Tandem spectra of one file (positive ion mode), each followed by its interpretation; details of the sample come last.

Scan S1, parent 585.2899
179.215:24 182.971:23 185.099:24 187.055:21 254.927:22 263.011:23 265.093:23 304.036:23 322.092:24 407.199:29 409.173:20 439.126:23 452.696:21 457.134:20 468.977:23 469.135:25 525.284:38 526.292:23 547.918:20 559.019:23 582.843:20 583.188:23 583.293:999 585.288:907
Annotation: Ion formula probably C24H50KO13+. This scan alone may not settle the call. tR 173 s.

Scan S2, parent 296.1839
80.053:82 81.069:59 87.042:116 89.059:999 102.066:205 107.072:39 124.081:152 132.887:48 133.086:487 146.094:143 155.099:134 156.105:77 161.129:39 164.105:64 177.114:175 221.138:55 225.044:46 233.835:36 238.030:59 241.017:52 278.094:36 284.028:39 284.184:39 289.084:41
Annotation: Ion formula probably C16H26NO4+. This scan alone may not settle the call. tR 177 s.
Assigned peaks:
81.069: C6H9+

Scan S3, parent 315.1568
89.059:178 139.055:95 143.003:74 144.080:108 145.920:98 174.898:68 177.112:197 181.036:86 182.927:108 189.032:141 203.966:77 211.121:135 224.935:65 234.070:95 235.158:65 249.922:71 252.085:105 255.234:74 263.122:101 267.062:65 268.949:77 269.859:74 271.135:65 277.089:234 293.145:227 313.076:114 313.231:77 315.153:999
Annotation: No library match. No confident formula. Fragments with one fitting formula: 144.080 C10H10N+, 89.059 C4H9O2+. Possible markers: 89.059 (polyethylene glycol unit). tR 178 s.

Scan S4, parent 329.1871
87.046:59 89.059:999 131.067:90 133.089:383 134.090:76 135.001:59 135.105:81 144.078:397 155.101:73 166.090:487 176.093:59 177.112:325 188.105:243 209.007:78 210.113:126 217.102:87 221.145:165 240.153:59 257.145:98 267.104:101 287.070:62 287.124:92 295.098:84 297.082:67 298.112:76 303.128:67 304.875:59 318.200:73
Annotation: Ion formula probably C19H25N2O3+. This scan alone may not settle the call. tR 181 s.
Assigned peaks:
133.089: C9H11N+•
210.113: C11H16NO3+ loss of C8H9N
217.102: C17H13+ loss of C2H12N2O3

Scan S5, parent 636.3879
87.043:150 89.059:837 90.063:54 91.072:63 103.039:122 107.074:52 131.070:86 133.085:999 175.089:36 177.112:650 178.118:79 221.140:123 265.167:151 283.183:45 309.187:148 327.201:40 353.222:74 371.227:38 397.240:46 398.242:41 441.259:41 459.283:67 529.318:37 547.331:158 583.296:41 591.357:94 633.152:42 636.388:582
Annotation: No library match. No confident formula. Fragments with one fitting formula: 103.039 C4H7O3+, 89.059 C4H9O2+. Possible markers: 89.059 (polyethylene glycol unit). tR 181 s.

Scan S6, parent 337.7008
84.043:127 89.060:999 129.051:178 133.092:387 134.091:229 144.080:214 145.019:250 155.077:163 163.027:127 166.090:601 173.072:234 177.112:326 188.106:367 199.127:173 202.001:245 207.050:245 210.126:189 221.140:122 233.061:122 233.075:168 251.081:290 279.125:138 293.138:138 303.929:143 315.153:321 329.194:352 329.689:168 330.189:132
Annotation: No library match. No confident formula. Fragments with one fitting formula: 89.060 C4H9O2+, 84.043 C4H6NO+. Possible markers: 89.060 (polyethylene glycol unit). tR 182 s.

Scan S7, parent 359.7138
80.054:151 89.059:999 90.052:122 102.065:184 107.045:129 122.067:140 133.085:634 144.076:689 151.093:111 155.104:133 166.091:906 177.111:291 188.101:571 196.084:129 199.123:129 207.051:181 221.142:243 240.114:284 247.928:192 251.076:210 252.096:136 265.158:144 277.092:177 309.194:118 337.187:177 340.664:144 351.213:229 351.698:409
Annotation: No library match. No confident formula. Fragments with one fitting formula: 144.076 C5H10N3O2+, 102.065 C3H8N3O+, 89.059 C4H9O2+. Possible markers: 89.059 (polyethylene glycol unit). tR 184 s.

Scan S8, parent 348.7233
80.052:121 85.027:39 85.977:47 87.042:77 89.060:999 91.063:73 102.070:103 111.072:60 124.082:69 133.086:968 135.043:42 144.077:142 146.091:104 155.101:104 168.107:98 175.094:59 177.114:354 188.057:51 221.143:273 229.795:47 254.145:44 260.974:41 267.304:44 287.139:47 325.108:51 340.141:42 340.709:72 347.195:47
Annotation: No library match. No confident formula. Fragments with one fitting formula: 133.086 C6H13O3+, 89.060 C4H9O2+. Possible markers: 133.086 (polyethylene glycol unit), 89.060 (polyethylene glycol unit). tR 185 s.

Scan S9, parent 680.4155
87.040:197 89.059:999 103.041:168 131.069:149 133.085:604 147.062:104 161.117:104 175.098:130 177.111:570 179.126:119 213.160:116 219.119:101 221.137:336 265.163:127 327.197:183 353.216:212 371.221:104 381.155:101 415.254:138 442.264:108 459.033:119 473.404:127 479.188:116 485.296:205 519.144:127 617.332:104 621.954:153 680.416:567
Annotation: [M+H]+ of C30H62O16; best candidate, uncertain: HO-PEG15-OH, OCCOCCOCCOCCOCCOCCOCCOCCOCCOCCOCCOCCOCCOCCOCCO. The selected precursor is its M+1 isotope peak. tR 185 s.

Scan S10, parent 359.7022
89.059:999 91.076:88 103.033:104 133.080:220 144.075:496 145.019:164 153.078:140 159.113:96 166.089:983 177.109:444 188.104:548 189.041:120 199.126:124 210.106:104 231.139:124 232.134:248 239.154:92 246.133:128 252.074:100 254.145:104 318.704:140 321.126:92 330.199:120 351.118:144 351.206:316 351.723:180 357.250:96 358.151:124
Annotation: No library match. No confident formula. Fragments with one fitting formula: 91.076 C4H11O2+, 89.059 C4H9O2+. Possible markers: 89.059 (polyethylene glycol unit). tR 186 s.

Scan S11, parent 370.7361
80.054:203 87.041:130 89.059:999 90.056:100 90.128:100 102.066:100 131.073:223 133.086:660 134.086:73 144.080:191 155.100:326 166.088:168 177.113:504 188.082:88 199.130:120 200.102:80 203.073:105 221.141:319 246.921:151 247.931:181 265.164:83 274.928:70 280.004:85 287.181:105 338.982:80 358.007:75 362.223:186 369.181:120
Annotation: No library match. No confident formula. Fragments with one fitting formula: 144.080 C10H10N+, 133.086 C6H13O3+, 89.059 C4H9O2+. Possible markers: 133.086 (polyethylene glycol unit), 89.059 (polyethylene glycol unit). tR 188 s.

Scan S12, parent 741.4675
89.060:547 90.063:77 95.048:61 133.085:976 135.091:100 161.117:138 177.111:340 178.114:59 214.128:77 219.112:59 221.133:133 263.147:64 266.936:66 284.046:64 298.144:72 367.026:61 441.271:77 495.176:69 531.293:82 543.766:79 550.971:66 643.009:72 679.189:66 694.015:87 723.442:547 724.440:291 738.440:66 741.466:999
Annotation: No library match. No confident formula. Neutral losses: NH3 to 724.440. Fragments with one fitting formula: 161.117 C8H17O3+, 135.091 C8H11N2+, 89.060 C4H9O2+. Possible markers: 89.060 (polyethylene glycol unit). tR 189 s.

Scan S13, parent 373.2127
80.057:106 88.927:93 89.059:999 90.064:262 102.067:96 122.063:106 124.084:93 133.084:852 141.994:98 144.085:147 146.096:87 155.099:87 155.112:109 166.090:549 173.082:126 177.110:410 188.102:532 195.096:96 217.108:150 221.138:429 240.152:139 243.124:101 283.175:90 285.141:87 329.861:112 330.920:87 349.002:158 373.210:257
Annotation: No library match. No confident formula. Fragments with one fitting formula: 146.096 C10H12N+, 89.059 C4H9O2+. Possible markers: 89.059 (polyethylene glycol unit). tR 189 s.

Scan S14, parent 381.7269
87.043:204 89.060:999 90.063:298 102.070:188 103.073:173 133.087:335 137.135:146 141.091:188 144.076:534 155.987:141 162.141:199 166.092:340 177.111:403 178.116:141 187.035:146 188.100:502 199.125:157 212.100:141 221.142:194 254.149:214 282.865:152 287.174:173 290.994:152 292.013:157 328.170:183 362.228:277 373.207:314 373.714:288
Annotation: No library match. No confident formula. Fragments with one fitting formula: 141.091 C8H13O2+, 133.087 C6H13O3+, 89.060 C4H9O2+, 87.043 C4H7O2+. Possible markers: 133.087 (polyethylene glycol unit), 89.060 (polyethylene glycol unit). tR 190 s.

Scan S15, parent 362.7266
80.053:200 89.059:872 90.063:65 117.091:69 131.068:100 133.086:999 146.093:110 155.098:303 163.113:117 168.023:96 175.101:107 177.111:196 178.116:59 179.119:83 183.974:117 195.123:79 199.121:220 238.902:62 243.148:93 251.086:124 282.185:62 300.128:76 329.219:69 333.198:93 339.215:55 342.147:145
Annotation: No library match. No confident formula. Fragments with one fitting formula: 133.086 C6H13O3+, 117.091 C6H13O2+, 89.059 C4H9O2+. Possible markers: 133.086 (polyethylene glycol unit), 89.059 (polyethylene glycol unit). tR 190 s.

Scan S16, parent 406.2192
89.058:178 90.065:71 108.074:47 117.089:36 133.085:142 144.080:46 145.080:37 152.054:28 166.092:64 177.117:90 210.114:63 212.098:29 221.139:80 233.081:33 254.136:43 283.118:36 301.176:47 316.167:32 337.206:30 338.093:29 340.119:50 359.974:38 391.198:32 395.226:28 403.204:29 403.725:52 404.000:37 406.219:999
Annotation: Ion formula probably C20H33NNaO6+. Another ion of the same compound would help confirm this. tR 191 s.

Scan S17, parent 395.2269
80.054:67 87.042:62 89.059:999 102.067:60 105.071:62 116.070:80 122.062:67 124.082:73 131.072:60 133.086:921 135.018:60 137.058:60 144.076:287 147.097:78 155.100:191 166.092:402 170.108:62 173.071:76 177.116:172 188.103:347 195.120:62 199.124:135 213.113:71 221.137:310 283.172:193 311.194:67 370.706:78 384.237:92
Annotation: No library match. No confident formula. Fragments with one fitting formula: 144.076 C5H10N3O2+, 116.070 C5H10NO2+, 89.059 C4H9O2+. Possible markers: 89.059 (polyethylene glycol unit). tR 192 s.

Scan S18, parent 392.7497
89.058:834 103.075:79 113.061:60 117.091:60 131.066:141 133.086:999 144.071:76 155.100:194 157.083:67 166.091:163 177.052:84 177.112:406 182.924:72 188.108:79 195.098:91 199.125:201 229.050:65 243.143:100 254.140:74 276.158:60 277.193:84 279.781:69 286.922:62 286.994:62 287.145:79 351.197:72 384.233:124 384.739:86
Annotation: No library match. No confident formula. Fragments with one fitting formula: 133.086 C6H13O3+, 117.091 C6H13O2+. Possible markers: 133.086 (polyethylene glycol unit). tR 192 s.

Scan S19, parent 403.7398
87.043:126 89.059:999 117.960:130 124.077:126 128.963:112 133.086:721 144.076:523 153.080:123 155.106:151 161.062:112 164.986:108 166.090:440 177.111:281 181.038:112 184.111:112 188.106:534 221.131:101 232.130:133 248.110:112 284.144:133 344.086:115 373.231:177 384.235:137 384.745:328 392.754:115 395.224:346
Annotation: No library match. No confident formula. Fragments with one fitting formula: 89.059 C4H9O2+, 87.043 C4H7O2+. Possible markers: 89.059 (polyethylene glycol unit). tR 192 s.

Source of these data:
Sample origin: Homo sapiens
MS platform: maXis
Study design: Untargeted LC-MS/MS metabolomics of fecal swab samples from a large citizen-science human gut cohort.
Clinical group: healthy
Extract: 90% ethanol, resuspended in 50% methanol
Material: feces
Title: AmericanGut3K dataset
Tags: Fecal
Accession: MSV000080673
